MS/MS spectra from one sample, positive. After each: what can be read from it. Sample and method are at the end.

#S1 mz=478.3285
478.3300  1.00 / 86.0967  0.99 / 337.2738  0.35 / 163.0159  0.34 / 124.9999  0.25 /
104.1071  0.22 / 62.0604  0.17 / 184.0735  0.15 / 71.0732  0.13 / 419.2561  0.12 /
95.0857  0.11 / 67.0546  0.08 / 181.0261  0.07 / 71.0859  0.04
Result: Likely the lipid LPC 16:0 (C24H50NO7P, [M+H-H2O]+). (p = 0.80). Retention time: 364 s.
Peaks:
- 62.0604 = C2H8NO+
- 67.0546 = C5H7+
- 71.0859 = C5H11+
- 86.0967 = C5H12N+
- 95.0857 = C7H11+
- 104.1071 = C5H14NO+
- 124.9999 = C2H6O4P+
- 163.0159 = C5H8O4P+
- 181.0261 = C5H10O5P+
- 184.0735 = C5H15NO4P+
- 337.2738 = C21H37O3+
- 419.2561 = C21H40O6P+
- 478.3300 = precursor

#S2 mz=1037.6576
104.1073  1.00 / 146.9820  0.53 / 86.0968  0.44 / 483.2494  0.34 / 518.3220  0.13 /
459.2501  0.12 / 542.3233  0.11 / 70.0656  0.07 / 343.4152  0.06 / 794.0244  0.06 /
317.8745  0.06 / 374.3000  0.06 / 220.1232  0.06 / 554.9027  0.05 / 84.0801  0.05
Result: A weak lead: LPC 17:1, C25H50NO7P, [2M+Na]+. This ion alone may not settle the call. (p = 0.68). Retention time: 365 s.
Peaks:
- 70.0656 = C4H8N+
- 84.0801 = C5H10N+
- 86.0968 = C5H12N+
- 104.1073 = C5H14NO+
- 146.9820 = C2H5NaO4P+
- 518.3220 = C24H50NNaO7P+

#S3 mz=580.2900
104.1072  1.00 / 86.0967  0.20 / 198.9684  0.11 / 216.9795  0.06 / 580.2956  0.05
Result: By mass alone: 104.1072 C5H14NO+, 86.0967 C5H12N+. Ranked ion formulas (unconfirmed): C25H46N3O10S+, score 0.11. Retention time: 369 s.

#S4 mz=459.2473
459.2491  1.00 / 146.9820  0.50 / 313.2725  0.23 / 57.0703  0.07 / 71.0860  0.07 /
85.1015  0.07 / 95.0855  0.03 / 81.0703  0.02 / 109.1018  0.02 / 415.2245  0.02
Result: Tentative composition C21H41NaO7P+. Class: Glycerophospholipids. (p = 0.59). Retention time: 369 s.
Candidates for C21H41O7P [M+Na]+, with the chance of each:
- CCCCCCCCCCCCCCCC(=O)OCC(O)COP1(=O)OCCO1 (in silico): 0.12
- other: 0.88
Peaks:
- 57.0703 = C4H9+
- 71.0860 = C5H11+
- 81.0703 = C6H9+
- 85.1015 = C6H13+
- 95.0855 = C7H11+
- 109.1018 = C8H13+
- 146.9820 = C2H5NaO4P+
- 459.2491 = precursor

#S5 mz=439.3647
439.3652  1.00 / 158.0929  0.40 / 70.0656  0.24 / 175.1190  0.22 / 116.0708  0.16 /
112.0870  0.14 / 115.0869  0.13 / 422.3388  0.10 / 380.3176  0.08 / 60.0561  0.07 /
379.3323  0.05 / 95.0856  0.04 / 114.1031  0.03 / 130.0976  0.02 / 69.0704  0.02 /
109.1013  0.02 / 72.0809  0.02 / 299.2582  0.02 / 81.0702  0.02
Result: A weak lead: FA 18:1 amide of arginine, C24H46N4O3, [M+H]+. (p = 0.53). Retention time: 366 s.
Peaks:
- 69.0704 = C5H9+
- 70.0656 = C4H8N+
- 72.0809 = C4H10N+
- 81.0702 = C6H9+
- 95.0856 = C7H11+
- 109.1013 = C8H13+
- 112.0870 = C5H10N3+
- 114.1031 = C5H12N3+
- 115.0869 = C5H11N2O+
- 116.0708 = C5H10NO2+
- 130.0976 = C5H12N3O+
- 158.0929 = C6H12N3O2+
- 175.1190 = C6H15N4O2+
- 299.2582 = C18H35O3+
- 379.3323 = C23H43N2O2+
- 380.3176 = C23H42NO3+
- 422.3388 = C24H44N3O3+
- 439.3652 = precursor

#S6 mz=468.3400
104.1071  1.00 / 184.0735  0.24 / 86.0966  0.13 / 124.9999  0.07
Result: By mass alone: 104.1071 C5H14NO+, 86.0966 C5H12N+. Retention time: 361 s.

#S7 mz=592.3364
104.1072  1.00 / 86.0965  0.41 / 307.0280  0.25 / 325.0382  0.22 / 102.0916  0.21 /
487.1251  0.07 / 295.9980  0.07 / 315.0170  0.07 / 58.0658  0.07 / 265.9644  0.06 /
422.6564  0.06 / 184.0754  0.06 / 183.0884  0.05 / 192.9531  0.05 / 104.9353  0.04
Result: A weak lead: LPC 22:5, C30H52NO7P, [M+Na]+. (p = 0.58). Retention time: 369 s.
Peaks:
- 58.0658 = C3H8N+
- 86.0965 = C5H12N+
- 102.0916 = C5H12NO+
- 104.1072 = C5H14NO+
- 184.0754 = C12H10NO+
- 192.9531 = C4H2O7P+

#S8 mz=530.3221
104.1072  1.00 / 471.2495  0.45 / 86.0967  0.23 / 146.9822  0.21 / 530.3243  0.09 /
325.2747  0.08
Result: A weak lead: LPC 17:1, C25H50NO7P, [M+Na]+. (p = 0.66). Retention time: 363 s.
Peaks:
- 86.0967 = C5H12N+
- 104.1072 = C5H14NO+
- 146.9822 = C2H5NaO4P+
- 325.2747 = C20H37O3+
- 471.2495 = C22H41NaO7P+
- 530.3243 = precursor

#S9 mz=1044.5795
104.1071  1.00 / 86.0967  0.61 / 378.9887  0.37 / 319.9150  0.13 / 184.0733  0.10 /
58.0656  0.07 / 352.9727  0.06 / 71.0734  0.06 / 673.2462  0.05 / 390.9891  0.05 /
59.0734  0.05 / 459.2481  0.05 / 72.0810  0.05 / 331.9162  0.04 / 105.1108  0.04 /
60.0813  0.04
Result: By mass alone: 104.1071 C5H14NO+, 86.0967 C5H12N+, 58.0656 C3H8N+. Retention time: 371 s.

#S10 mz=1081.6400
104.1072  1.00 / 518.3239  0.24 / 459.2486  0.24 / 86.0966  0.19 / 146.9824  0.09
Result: By mass alone: 104.1072 C5H14NO+, 86.0966 C5H12N+. Retention time: 373 s.

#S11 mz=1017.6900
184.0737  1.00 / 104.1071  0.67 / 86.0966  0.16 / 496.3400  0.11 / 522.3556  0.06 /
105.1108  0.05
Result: By mass alone: 104.1071 C5H14NO+, 86.0966 C5H12N+. Retention time: 374 s.

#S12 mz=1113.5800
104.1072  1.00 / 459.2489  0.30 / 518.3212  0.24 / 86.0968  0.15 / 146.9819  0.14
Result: By mass alone: 104.1072 C5H14NO+, 86.0968 C5H12N+. Retention time: 372 s.

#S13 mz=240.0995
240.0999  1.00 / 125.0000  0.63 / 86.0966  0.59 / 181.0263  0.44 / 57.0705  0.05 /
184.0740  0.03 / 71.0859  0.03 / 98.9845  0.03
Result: Tentatively C[N+](C)(C)CCOP(=O)(O)OCCC=O or a related isomer (C8H19NO5P, [M]+). Class: Organic phosphoric acids and derivatives. (p = 0.50). Retention time: 364 s.
Candidates, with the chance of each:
- Glycero-3-phosphocholine, C[N+](C)(C)CCOP(=O)([O-])OCC(O)CO as [M+H-H2O]+: 0.30
- C[N+](C)(C)CCOP(=O)(O)OCCC=O as [M]+: 0.21
- C[N+](C)(C)CCOP(=O)([O-])OCC1CO1 as [M+H]+: 0.06
- 2-oxopropyl 2-(trimethylazaniumyl)ethyl phosphate, CC(=O)COP(=O)([O-])OCC[N+](C)(C)C as [M]+: 0.06
- other: 0.37
Peaks:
- 57.0705 = C4H9+
- 71.0859 = C5H11+
- 86.0966 = C5H12N+
- 98.9845 = H4O4P+
- 125.0000 = C2H6O4P+
- 181.0263 = C5H10O5P+
- 184.0740 = C5H15NO4P+
- 240.0999 = precursor

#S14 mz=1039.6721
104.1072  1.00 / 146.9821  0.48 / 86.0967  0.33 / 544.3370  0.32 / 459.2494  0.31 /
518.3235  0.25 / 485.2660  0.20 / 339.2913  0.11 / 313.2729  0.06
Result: Likely the lipid LPC 18:2 (C26H50NO7P, [2M+H]+). This ion alone may not settle the call. (p = 0.87). Retention time: 375 s.
Peaks:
- 86.0967 = C5H12N+
- 104.1072 = C5H14NO+
- 313.2729 = C19H37O3+
- 518.3235 = C26H49NO7P+

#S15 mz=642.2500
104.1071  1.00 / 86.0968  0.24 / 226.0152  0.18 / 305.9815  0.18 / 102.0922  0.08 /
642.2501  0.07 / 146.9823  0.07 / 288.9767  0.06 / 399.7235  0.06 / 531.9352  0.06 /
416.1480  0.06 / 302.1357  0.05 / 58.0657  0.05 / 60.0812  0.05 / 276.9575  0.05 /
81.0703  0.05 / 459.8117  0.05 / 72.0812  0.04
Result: By mass alone: 104.1071 C5H14NO+, 102.0922 C5H12NO+, 86.0968 C5H12N+, 60.0812 C3H10N+, 58.0657 C3H8N+. Retention time: 359 s.

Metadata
Organism or sample type: Mus musculus
Mass spectrometer: Q Exactive
Run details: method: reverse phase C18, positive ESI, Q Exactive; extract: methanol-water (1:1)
Study: ABX 3D Mouse Plates 1-16
Repository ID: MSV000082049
